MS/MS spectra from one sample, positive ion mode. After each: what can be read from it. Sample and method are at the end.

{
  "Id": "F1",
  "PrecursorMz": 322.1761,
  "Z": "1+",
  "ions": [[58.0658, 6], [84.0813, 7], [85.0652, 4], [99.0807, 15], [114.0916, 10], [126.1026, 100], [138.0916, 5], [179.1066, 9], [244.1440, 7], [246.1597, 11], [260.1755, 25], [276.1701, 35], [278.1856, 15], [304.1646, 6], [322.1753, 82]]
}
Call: Low-mass fragments fit 126.1026 C6H12N3+, 114.0916 C6H12NO+, 99.0807 C6H11O+, 84.0813 C5H10N+, 58.0658 C3H8N+. No confident formula. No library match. RT = 159 s

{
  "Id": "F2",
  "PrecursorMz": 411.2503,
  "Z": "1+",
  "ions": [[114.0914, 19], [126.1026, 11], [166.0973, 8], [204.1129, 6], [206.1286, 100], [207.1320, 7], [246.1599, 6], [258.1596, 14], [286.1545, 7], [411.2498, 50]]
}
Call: The ion at 206.1286 would be the monomer if this is a proton-bound dimer. Low-mass fragments fit 166.0973 C8H12N3O+, 126.1026 C6H12N3+, 114.0914 C6H12NO+. No confident formula. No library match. RT = 159 s

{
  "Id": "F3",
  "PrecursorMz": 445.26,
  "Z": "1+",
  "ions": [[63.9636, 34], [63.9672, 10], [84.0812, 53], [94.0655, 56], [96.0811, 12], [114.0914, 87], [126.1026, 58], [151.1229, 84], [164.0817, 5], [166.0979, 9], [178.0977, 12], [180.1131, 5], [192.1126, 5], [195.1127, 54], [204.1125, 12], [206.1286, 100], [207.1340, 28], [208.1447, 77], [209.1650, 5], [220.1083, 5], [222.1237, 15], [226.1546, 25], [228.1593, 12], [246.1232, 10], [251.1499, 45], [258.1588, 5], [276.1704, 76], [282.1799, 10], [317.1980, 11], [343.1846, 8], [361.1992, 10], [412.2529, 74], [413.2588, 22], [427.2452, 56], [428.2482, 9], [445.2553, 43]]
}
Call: Low-mass fragments fit 166.0979 C8H12N3O+, 164.0817 C8H10N3O+, 151.1229 C9H15N2+, 126.1026 C6H12N3+, 114.0914 C6H12NO+, 96.0811 C6H10N+, 94.0655 C6H8N+, 84.0812 C5H10N+. Possible markers: 84.0812 (lysine or pipecolate immonium). No confident formula. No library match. RT = 160 s

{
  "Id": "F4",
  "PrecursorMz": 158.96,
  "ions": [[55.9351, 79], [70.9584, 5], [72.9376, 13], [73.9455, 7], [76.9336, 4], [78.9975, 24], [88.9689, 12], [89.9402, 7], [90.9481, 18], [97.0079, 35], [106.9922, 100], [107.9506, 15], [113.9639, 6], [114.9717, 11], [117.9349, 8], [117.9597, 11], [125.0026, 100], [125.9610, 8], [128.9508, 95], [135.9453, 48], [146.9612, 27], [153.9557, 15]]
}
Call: Reads as inorganic or metal-containing ion. RT = 160 s

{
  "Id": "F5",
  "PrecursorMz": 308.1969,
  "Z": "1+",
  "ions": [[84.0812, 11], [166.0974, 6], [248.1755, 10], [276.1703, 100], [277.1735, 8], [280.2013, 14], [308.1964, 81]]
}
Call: Low-mass fragments fit 166.0974 C8H12N3O+, 84.0812 C5H10N+. No confident formula. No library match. RT = 161 s

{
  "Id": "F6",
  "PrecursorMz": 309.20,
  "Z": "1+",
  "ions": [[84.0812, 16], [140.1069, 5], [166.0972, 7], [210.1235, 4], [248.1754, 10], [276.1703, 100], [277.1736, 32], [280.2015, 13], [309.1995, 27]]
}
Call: Likely formula C16H25N3O3 ([M+H]+, ion C16H26N3O3+). What was isolated is the M+1 isotope of that ion. RT = 161 s

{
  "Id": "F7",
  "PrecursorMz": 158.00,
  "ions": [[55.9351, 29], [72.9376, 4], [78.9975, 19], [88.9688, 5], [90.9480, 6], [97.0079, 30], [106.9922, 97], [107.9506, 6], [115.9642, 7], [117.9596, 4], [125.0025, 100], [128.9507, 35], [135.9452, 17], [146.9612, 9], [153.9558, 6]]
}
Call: Reads as inorganic or metal-containing ion. RT = 161 s

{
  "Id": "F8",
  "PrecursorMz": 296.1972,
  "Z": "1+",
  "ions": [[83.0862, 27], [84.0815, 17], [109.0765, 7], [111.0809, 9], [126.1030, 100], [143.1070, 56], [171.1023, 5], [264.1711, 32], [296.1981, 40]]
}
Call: Low-mass fragments fit 143.1070 C8H15O2+, 126.1030 C6H12N3+, 111.0809 C7H11O+, 109.0765 C6H9N2+, 84.0815 C5H10N+, 83.0862 C6H11+. Possible markers: 84.0815 (lysine or pipecolate immonium). No confident formula. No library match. RT = 162 s

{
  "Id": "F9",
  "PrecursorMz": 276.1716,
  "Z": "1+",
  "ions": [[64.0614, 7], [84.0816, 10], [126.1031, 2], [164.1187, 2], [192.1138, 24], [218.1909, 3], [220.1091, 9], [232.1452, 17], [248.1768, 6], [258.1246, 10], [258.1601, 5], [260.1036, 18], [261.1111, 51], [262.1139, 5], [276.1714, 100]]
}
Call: No confident formula. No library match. RT = 162 s

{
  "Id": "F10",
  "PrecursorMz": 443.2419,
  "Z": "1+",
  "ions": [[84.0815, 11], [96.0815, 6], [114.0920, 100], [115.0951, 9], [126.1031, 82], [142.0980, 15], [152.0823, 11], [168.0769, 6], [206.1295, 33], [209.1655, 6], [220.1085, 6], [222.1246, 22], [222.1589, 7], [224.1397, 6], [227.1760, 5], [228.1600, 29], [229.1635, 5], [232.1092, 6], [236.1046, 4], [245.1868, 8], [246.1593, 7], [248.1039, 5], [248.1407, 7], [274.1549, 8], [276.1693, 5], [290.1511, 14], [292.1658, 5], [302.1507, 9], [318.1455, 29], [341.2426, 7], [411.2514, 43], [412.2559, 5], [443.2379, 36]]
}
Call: Low-mass fragments fit 168.0769 C7H10N3O2+, 152.0823 C7H10N3O+, 142.0980 C6H12N3O+, 126.1031 C6H12N3+, 114.0920 C6H12NO+, 96.0815 C6H10N+. No confident formula. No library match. RT = 162 s

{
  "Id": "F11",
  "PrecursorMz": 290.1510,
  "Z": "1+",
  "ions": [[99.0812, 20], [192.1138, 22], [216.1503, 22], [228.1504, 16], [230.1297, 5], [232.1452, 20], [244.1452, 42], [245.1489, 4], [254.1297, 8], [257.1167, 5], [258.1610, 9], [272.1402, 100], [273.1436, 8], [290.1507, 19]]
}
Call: Low-mass fragments fit 99.0812 C6H11O+. No confident formula. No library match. RT = 162 s

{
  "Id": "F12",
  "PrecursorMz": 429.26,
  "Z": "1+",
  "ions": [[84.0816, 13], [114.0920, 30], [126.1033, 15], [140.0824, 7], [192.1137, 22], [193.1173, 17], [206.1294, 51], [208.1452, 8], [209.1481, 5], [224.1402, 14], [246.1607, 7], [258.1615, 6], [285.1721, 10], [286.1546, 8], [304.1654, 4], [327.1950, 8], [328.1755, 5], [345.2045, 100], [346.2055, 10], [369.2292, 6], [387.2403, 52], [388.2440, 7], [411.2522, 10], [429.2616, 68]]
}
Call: Low-mass fragments fit 140.0824 C6H10N3O+, 126.1033 C6H12N3+, 114.0920 C6H12NO+. No confident formula. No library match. RT = 163 s

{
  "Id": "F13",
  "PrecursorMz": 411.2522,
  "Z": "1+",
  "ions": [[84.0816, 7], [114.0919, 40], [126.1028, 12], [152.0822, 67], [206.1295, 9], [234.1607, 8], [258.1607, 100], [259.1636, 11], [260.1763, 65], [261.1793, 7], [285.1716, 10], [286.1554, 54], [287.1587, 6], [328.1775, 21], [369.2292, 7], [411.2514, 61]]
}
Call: Low-mass fragments fit 152.0822 C7H10N3O+, 126.1028 C6H12N3+, 114.0919 C6H12NO+. No confident formula. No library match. RT = 163 s

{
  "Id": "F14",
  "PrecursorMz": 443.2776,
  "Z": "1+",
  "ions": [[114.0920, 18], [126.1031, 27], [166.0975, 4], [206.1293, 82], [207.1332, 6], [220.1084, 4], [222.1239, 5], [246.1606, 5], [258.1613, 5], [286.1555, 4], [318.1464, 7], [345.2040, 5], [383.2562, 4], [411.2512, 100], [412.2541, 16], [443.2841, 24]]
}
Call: Low-mass fragments fit 126.1031 C6H12N3+, 114.0920 C6H12NO+. No confident formula. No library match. RT = 163 s

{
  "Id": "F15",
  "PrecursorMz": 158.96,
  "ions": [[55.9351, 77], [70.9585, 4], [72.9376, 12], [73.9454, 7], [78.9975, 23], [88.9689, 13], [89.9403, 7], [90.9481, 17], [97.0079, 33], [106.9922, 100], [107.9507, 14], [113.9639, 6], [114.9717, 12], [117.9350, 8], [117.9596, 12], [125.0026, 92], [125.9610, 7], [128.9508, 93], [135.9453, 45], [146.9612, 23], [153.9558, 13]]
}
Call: Reads as inorganic or metal-containing ion. RT = 163 s

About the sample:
Source: Euphorbiaceae
Instrument: Q-Exactive Plus
Preparation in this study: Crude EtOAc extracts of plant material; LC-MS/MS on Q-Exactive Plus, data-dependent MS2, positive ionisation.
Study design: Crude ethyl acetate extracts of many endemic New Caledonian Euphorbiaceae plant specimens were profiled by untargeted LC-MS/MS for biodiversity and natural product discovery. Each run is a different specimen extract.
Setting: New Caledonia
Method: Q-Exactive Plus, ddMS2, positive mode
Material: plant crude extract
Extract: ethyl acetate
Data set: New Caledonian Euphorbiaceae part2
Repository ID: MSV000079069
